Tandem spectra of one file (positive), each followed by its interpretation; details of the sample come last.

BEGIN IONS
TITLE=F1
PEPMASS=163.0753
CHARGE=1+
93.0713 37
95.0508 51
95.0869 48
105.0339 999 C7H5O+ loss of C3H6O
105.0714 47
106.0384 64
107.0868 48
109.1022 30
117.0714 60
119.0871 49
121.0664 64
123.0821 62
135.0821 49
135.1182 22
137.0980 40
145.0669 46
147.0818 22
163.0752 299 precursor
END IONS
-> Composition C10H11O2+; not identified further. This scan alone may not settle the call. RT = 0.3 min.
Chance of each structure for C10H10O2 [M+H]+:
Benzoylacetone, CC(=O)CC(=O)c1ccccc1, p=24%
Allyl benzoate, C=CCOC(=O)c1ccccc1, p=6%
something else, p=70%

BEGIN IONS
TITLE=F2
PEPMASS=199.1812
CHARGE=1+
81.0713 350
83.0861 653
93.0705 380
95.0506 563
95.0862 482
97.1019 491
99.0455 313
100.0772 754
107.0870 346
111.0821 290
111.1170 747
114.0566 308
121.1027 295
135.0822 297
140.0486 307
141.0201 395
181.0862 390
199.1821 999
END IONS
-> Ion formula probably C11H23N2O+. Another ion of the same compound would help confirm this. Some main peaks are unassigned, so the spectrum may be mixed. RT = 0.3 min

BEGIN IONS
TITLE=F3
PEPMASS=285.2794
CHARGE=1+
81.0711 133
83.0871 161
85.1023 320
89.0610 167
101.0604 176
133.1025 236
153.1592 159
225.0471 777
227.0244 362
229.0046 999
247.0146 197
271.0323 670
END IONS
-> Ion formula probably C18H37O2+. Some main peaks are unassigned, so the spectrum may be mixed. RT = 0.3 min

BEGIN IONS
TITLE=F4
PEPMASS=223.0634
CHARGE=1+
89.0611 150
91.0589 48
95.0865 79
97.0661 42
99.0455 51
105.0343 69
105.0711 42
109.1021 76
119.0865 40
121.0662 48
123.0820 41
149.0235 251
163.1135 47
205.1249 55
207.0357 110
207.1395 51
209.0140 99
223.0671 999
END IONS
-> No annotation. RT = 0.3 min

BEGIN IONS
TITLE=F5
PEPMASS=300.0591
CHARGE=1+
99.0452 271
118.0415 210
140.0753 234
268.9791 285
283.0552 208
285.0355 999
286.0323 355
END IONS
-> Likely siloxane background ion. This scan alone may not settle the call. RT = 0.3 min

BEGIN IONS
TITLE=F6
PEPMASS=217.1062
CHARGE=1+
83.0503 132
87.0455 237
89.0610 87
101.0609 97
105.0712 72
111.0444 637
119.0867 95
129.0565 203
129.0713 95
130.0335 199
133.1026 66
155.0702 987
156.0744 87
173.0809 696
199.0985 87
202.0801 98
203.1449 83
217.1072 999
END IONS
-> Ion formula probably C9H14N4NaO+. This spectrum alone may not be enough to confirm it. RT = 0.3 min

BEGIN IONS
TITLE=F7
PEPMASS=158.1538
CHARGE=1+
75.0451 21
79.0553 26 C6H7+ loss of C3H13NO
81.0706 82 C6H9+ loss of C3H11NO
83.0503 26
83.0869 117
85.0298 53
89.0611 113
93.0709 26
95.0860 77 C7H11+ loss of C2H9NO
97.0662 89
97.1014 87 C7H13+ loss of C2H7NO
99.0450 39
102.0917 360 C5H12NO+ loss of C4H8
103.0770 86
113.0611 46
117.0714 51
131.0503 23
158.1539 999 precursor
END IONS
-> Likely formula C9H19NO ([M+H]+, ion C9H20NO+). RT = 0.3 min

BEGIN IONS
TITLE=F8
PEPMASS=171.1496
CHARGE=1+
79.0555 48
81.0712 44
83.0504 67
83.0861 233 C6H11+ loss of C3H8N2O
85.0297 40
89.0714 810 C3H9N2O+ loss of C6H10
93.0713 57
95.0869 91
97.0661 54
97.1017 81 C7H13+ loss of C2H6N2O
99.0457 52
107.0857 79 C8H11+ loss of CH8N2O
109.1026 52
111.0456 62
113.0235 74
125.0962 72 C8H13O+ loss of CH6N2
135.1182 43
171.1492 999 precursor
END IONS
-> Likely formula C9H18N2O ([M+H]+, ion C9H19N2O+). RT = 0.3 min.
Chance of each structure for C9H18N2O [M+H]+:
3-Cyclohexyl-1,1-dimethylurea, CN(C)C(=O)NC1CCCCC1, p=24%
1-Cyclohexyl-3-ethylurea, CCNC(=O)NC1CCCCC1, p=5%
something else, p=71%

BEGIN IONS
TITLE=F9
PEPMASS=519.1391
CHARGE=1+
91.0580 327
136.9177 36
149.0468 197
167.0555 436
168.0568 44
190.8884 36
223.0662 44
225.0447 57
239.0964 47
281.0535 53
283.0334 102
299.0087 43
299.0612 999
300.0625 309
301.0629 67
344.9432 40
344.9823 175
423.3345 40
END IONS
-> Likely siloxane background ion. RT = 0.3 min

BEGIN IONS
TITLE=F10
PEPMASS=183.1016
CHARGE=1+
81.0705 386 C6H9+
93.0703 238 C7H9+ loss of C3H6O3
95.0496 635 C6H7O+ loss of C4H8O2
95.0860 540 C7H11+ loss of C3H4O3
97.0662 267
105.0339 999 C7H5O+ loss of C3H10O2
109.1014 325 C8H13+ loss of C2H2O3
123.0442 619 C7H7O2+ loss of C3H8O
123.0804 490
125.0599 673 C7H9O2+ loss of C3H6O
137.0962 332 C9H13O+ loss of CH2O2
153.0182 281
153.0545 390 C8H9O3+ loss of C2H6
155.0703 256 C8H11O3+ loss of C2H4
157.0497 269
165.0910 413 C10H13O2+ loss of H2O
170.0599 252
183.1016 276 precursor
END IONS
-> Likely formula C10H14O3 ([M+H]+, ion C10H15O3+). RT = 0.4 min

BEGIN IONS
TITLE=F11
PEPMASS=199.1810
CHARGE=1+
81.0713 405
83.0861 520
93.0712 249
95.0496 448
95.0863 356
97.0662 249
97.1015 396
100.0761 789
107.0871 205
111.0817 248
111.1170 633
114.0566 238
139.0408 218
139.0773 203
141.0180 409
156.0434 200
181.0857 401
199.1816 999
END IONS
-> Ion formula probably C11H23N2O+. Another ion of the same compound would help confirm this. RT = 0.4 min

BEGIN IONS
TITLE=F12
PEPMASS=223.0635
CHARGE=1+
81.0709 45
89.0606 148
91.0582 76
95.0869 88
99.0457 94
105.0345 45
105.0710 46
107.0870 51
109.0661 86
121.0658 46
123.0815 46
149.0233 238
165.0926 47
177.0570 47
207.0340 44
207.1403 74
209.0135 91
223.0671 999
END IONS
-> No confident match or formula. RT = 0.4 min

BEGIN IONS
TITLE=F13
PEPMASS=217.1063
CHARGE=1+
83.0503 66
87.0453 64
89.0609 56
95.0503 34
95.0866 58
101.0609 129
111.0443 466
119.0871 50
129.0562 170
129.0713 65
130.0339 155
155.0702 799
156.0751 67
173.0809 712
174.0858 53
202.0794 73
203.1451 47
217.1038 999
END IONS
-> Candidate ion formulas, none certain: C10H17O5+, score 0.19. By mass alone: 111.0443 C6H7O2+. RT = 0.4 min

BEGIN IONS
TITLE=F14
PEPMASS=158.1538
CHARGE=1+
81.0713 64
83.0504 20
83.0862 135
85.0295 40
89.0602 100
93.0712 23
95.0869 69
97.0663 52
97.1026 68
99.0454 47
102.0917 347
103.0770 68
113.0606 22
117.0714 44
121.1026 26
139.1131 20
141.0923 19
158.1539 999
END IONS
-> Likely formula C9H19NO ([M+H]+, ion C9H20NO+). RT = 0.4 min

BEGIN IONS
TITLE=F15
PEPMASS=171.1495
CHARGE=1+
79.0555 45
81.0712 58
83.0505 48
83.0860 214 C6H11+ loss of C3H8N2O
89.0714 701 C3H9N2O+ loss of C6H10
93.0714 49
95.0860 71 C7H11+ loss of C2H8N2O
97.0662 56
97.1027 86
99.0454 53
107.0870 66
111.0458 79
111.0820 51
113.0247 67
125.0976 53
135.1181 44
153.0930 53
171.1492 999 precursor
END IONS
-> Likely formula C9H18N2O ([M+H]+, ion C9H19N2O+). RT = 0.4 min.
Chance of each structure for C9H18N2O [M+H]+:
3-Cyclohexyl-1,1-dimethylurea, CN(C)C(=O)NC1CCCCC1, p=24%
1-Cyclohexyl-3-ethylurea, CCNC(=O)NC1CCCCC1, p=5%
something else, p=71%

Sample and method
Source given for the study: environmental samples
MS platform: Q-Exactive
Preparation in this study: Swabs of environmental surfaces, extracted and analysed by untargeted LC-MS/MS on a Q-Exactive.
Setting: human habitat
Material: environmental swab
Study: MS Human Habitat Group 2
MassIVE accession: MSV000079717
